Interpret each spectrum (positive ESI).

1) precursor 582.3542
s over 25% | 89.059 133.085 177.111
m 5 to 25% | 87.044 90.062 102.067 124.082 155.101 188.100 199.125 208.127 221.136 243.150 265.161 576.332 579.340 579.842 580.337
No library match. No formula scored well. Low-mass fragments fit 89.059 C4H9O2+, 87.044 C4H7O2+. It comes off at 3.6 min.

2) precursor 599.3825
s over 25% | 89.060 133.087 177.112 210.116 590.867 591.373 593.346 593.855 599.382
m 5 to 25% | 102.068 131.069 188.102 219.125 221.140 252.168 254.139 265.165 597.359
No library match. No formula scored well. Low-mass fragments fit 89.060 C4H9O2+. It comes off at 3.6 min.

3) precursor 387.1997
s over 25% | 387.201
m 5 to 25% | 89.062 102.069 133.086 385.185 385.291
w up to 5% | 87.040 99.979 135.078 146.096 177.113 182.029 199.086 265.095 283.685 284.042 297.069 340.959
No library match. No formula scored well. Low-mass fragments fit 146.096 C10H12N+, 133.086 C6H13O3+. It comes off at 3.6 min.

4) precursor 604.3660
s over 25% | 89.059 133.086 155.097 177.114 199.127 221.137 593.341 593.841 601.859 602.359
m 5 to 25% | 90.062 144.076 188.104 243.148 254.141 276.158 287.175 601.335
Best ion formula, uncertain: C30H54NO11+. A better scan would help confirm this. It comes off at 3.6 min.

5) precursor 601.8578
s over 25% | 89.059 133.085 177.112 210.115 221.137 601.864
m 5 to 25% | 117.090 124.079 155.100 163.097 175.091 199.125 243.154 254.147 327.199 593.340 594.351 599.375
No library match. No formula scored well. Low-mass fragments fit 89.059 C4H9O2+. It comes off at 3.6 min.

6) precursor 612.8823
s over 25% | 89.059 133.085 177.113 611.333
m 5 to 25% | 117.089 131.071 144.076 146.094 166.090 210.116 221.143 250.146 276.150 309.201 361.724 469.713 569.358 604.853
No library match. No formula scored well. Low-mass fragments fit 144.076 C5H10N3O2+, 131.071 C6H11O3+, 89.059 C4H9O2+. It comes off at 3.6 min.

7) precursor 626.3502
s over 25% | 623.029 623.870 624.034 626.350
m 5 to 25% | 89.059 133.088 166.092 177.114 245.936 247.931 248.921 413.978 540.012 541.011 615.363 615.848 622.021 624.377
Best ion formula, uncertain: C30H53NNaO11+. Another ion of the same compound would help confirm this. Some main peaks are unassigned, so the spectrum may be mixed. It comes off at 3.6 min.

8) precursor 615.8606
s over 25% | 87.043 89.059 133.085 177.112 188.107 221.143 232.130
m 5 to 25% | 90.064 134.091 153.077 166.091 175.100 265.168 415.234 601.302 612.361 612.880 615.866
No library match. No formula scored well. Low-mass fragments fit 89.059 C4H9O2+, 87.043 C4H7O2+. It comes off at 3.6 min.

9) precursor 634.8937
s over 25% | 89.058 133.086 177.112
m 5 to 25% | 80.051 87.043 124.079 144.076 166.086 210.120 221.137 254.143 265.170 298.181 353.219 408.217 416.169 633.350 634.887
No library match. No formula scored well. Low-mass fragments fit 144.076 C5H10N3O2+, 87.043 C4H7O2+. It comes off at 3.6 min.

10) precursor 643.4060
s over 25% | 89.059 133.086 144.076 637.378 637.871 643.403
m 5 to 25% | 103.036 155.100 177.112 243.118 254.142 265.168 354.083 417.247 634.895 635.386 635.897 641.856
Best ion formula, uncertain: C34H59O11+. A better scan would help confirm this. It comes off at 3.6 min.

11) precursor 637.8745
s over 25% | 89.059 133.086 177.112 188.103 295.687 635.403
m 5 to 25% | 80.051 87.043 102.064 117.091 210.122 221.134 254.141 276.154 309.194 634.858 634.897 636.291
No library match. No formula scored well. Low-mass fragments fit 117.091 C6H13O2+, 89.059 C4H9O2+. It comes off at 3.6 min.

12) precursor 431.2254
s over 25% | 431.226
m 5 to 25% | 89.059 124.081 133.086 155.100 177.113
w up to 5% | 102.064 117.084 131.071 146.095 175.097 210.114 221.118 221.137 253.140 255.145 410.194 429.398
Likely formula C19H36O9 ([M+Na]+, ion C19H36NaO9+). Another ion of the same compound would help confirm this. (p = 0.87). It comes off at 3.7 min.
Peaks:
m/z 89.059 C4H9O2+
m/z 133.086 C6H13O3+
m/z 175.097 C8H15O4+
m/z 221.118 C13H17O3+
m/z 221.137 C10H21O5+
m/z 253.140 C12H22NaO4+
m/z 431.226 C19H36NaO9+ (precursor)

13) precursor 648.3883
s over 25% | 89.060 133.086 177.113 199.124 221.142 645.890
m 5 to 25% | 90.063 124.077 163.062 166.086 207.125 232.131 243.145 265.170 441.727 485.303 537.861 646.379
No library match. No formula scored well. Low-mass fragments fit 89.060 C4H9O2+. It comes off at 3.7 min.

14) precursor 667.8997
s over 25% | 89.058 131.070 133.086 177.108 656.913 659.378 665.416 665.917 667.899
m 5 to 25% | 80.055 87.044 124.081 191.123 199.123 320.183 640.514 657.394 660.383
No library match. No formula scored well. Low-mass fragments fit 133.086 C6H13O3+, 131.070 C6H11O3+, 87.044 C4H7O2+. It comes off at 3.7 min.

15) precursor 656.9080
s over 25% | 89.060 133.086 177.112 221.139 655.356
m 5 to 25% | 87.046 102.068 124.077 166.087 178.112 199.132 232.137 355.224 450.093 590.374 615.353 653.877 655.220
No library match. No formula scored well. Low-mass fragments fit 166.087 C9H12NO2+, 89.060 C4H9O2+. It comes off at 3.7 min.

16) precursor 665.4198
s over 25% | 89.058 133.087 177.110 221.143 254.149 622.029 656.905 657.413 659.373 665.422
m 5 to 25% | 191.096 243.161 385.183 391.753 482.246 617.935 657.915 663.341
Best ion formula, uncertain: C32H66KO11+. A better scan would help confirm this. It comes off at 3.7 min.

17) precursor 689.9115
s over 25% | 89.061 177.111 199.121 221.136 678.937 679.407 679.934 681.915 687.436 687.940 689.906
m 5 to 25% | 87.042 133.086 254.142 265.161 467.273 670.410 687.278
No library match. No formula scored well. Low-mass fragments fit 133.086 C6H13O3+. It comes off at 3.7 min.

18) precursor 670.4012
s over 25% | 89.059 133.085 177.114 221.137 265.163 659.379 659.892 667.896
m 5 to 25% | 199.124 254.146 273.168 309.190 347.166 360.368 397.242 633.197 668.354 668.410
Best ion formula, uncertain: C31H60NO14+. (p = 0.58). It comes off at 3.7 min.
Peaks:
m/z 89.059 C4H9O2+
m/z 133.085 C6H13O3+
m/z 177.114 C11H15NO+•
m/z 221.137 C10H21O5+
m/z 265.163 C12H25O6+
m/z 273.168 C14H25O5+
m/z 309.190 C14H29O7+
m/z 347.166 C26H21N+•
m/z 397.242 C18H37O9+

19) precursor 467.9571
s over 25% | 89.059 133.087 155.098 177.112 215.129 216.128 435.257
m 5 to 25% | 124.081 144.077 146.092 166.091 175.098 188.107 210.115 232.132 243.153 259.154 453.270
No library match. No formula scored well. Low-mass fragments fit 133.087 C6H13O3+, 89.059 C4H9O2+. It comes off at 3.7 min.

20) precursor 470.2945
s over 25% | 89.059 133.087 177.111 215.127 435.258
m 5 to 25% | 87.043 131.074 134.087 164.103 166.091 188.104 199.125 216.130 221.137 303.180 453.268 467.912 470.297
Likely formula C21H40O10 ([M+NH4]+, ion C21H44NO10+). (p = 0.88). It comes off at 3.7 min.
Structure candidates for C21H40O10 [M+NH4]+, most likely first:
O=C(O)CCCCCCCC(=O)OCCOCCOCCOCCOCCOCCO (in silico), p=17%
none of these, p=83%
Peaks:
m/z 87.043 C4H7O2+
m/z 89.059 C4H9O2+
m/z 177.111 C8H17O4+
m/z 215.127 C11H19O4+
m/z 221.137 C10H21O5+
m/z 435.258 C21H39O9+
m/z 453.268 C21H41O10+
m/z 470.297 C21H44NO10+ (precursor)

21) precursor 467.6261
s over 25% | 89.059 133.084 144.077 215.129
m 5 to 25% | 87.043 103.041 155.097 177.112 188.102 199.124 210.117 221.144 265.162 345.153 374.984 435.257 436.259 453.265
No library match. No formula scored well. Low-mass fragments fit 89.059 C4H9O2+, 87.043 C4H7O2+. It comes off at 3.7 min.

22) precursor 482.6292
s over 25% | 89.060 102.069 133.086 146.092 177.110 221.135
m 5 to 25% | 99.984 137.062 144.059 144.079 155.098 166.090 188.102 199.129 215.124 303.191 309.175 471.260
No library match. No formula scored well. Low-mass fragments fit 146.092 C5H12N3O2+, 133.086 C6H13O3+, 89.060 C4H9O2+. It comes off at 3.7 min.

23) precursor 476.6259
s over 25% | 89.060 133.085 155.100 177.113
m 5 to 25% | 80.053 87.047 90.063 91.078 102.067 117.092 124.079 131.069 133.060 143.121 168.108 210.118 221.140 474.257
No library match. No formula scored well. Low-mass fragments fit 89.060 C4H9O2+. It comes off at 3.7 min.

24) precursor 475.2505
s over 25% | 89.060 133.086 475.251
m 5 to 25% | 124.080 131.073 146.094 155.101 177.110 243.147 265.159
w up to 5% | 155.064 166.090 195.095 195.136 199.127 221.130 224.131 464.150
Best ion formula, uncertain: C21H40NaO10+. Another ion of the same compound would help confirm this. It comes off at 3.7 min.

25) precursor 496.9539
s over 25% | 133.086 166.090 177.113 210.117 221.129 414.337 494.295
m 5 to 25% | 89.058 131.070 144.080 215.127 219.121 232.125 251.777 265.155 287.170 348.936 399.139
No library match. No formula scored well. Low-mass fragments fit 144.080 C10H10N+, 133.086 C6H13O3+. It comes off at 3.7 min.

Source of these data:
Organism or sample type: Homo sapiens
MS platform: maXis impact HD
Preparation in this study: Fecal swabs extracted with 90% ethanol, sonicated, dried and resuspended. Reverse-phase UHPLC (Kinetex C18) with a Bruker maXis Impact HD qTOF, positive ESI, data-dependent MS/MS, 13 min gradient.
Material: stool (fecal swab)
Extract: 90% ethanol-water
Method: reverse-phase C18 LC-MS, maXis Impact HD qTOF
Dataset: American Gut Phase 1 - Metabolomics
Accession: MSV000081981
